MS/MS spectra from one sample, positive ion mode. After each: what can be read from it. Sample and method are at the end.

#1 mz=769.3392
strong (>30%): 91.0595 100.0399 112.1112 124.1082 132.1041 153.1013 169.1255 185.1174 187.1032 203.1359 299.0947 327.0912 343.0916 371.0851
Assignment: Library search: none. No confident formula. By mass alone: 112.1112 C7H14N+, 100.0399 C4H6NO2+. Eluted at 1347 s.

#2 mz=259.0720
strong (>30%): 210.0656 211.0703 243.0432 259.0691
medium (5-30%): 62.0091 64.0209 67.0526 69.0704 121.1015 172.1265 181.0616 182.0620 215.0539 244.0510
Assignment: Ion C13H12N3OS+, likely [M+H]+ of C13H11N3OS; structure open. What was isolated is the M+1 isotope of that ion. Eluted at 1366 s.

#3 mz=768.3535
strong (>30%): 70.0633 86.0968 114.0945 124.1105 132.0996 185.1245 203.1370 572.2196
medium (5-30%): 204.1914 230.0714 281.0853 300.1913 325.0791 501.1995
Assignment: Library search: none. No confident formula. By mass alone: 86.0968 C5H12N+, 70.0633 C4H8N+. Possible markers: 86.0968 (leucine or isoleucine immonium), 70.0633 (proline immonium). Eluted at 1324 s.

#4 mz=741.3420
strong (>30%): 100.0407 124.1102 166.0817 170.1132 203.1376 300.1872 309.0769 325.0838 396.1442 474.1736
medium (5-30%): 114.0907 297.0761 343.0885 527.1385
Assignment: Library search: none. No confident formula. By mass alone: 100.0407 C4H6NO2+. Eluted at 1386 s.

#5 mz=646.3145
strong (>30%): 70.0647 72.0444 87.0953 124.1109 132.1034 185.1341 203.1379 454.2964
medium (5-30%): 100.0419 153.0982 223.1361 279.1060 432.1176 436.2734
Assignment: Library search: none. No confident formula. By mass alone: 132.1034 C6H14NO2+, 72.0444 C3H6NO+, 70.0647 C4H8N+. Possible markers: 70.0647 (proline immonium). Eluted at 1353 s.

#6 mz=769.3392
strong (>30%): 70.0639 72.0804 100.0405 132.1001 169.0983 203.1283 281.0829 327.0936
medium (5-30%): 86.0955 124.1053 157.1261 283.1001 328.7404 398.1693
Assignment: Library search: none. No confident formula. By mass alone: 100.0405 C4H6NO2+, 86.0955 C5H12N+, 72.0804 C4H10N+, 70.0639 C4H8N+. Possible markers: 86.0955 (leucine or isoleucine immonium), 70.0639 (proline immonium). Eluted at 1371 s.

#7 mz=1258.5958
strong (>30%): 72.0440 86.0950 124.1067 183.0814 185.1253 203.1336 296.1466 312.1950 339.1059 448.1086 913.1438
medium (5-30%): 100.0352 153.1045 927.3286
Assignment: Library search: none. No confident formula. By mass alone: 86.0950 C5H12N+, 72.0440 C3H6NO+. Possible markers: 86.0950 (leucine or isoleucine immonium). Eluted at 1401 s.

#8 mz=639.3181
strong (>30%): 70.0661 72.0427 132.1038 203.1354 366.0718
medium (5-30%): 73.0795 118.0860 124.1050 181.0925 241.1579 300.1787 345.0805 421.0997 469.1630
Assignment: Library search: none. No confident formula. By mass alone: 118.0860 C5H12NO2+, 72.0427 C3H6NO+, 70.0661 C4H8N+. Possible markers: 70.0661 (proline immonium). Eluted at 1398 s.

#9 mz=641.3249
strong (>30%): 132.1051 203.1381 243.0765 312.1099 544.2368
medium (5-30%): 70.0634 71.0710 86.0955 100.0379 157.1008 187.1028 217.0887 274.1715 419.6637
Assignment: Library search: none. No confident formula. By mass alone: 86.0955 C5H12N+, 70.0634 C4H8N+. Possible markers: 70.0634 (proline immonium). Eluted at 1396 s.

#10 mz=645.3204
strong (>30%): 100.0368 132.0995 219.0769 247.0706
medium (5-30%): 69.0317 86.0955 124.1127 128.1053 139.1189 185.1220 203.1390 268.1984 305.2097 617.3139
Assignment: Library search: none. No confident formula. By mass alone: 124.1127 C8H14N+, 86.0955 C5H12N+. Possible markers: 86.0955 (leucine or isoleucine immonium). Eluted at 1286 s.

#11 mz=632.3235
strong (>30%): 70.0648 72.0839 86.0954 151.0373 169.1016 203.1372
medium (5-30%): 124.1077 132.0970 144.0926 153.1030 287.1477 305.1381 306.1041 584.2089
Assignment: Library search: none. No confident formula. By mass alone: 86.0954 C5H12N+, 70.0648 C4H8N+. Possible markers: 86.0954 (leucine or isoleucine immonium), 70.0648 (proline immonium). Eluted at 1346 s.

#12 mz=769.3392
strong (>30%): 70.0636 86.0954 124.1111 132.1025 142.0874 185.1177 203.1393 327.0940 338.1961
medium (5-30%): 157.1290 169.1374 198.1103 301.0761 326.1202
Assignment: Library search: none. No confident formula. By mass alone: 86.0954 C5H12N+, 70.0636 C4H8N+. Possible markers: 86.0954 (leucine or isoleucine immonium), 70.0636 (proline immonium). Eluted at 1397 s.

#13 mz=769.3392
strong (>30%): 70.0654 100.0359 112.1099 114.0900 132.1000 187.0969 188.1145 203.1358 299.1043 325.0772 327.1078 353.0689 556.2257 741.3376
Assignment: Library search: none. No confident formula. Mass differences fit CO to 741.3376. By mass alone: 70.0654 C4H8N+. Possible markers: 70.0654 (proline immonium). Eluted at 1293 s.

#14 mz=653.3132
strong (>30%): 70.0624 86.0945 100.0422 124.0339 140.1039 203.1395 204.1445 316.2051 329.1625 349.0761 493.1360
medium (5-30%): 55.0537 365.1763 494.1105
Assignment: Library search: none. No confident formula. By mass alone: 86.0945 C5H12N+, 55.0537 C4H7+. Possible markers: 86.0945 (leucine or isoleucine immonium). Eluted at 1407 s.

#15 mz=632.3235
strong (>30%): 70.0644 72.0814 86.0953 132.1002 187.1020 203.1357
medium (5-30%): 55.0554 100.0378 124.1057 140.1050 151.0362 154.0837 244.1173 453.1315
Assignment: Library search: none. No confident formula. By mass alone: 86.0953 C5H12N+, 72.0814 C4H10N+, 70.0644 C4H8N+, 55.0554 C4H7+. Possible markers: 86.0953 (leucine or isoleucine immonium), 70.0644 (proline immonium). Eluted at 1377 s.

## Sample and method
Organism or sample type: Nocardia sp.
Mass spectrometer: 6530A Q-TOF LC/MS
Study design: Extracts of environmental Streptomyces and Nocardia actinobacterial isolates from Mexico were profiled by LC-MS/MS for natural products discovery. The design is a survey of isolates without treatment groups.
Preparation in this study: Bacterial extracts at 300 ng/uL, 2 uL injection, reverse phase C18 LC, positive electrospray ionization on an Agilent 6530A Q-TOF.
This injection: strain: CC216A; latitude and longitude as deposited: 26.59 N, 102.03 W
Project: Mexican Actinobacterial Isolates
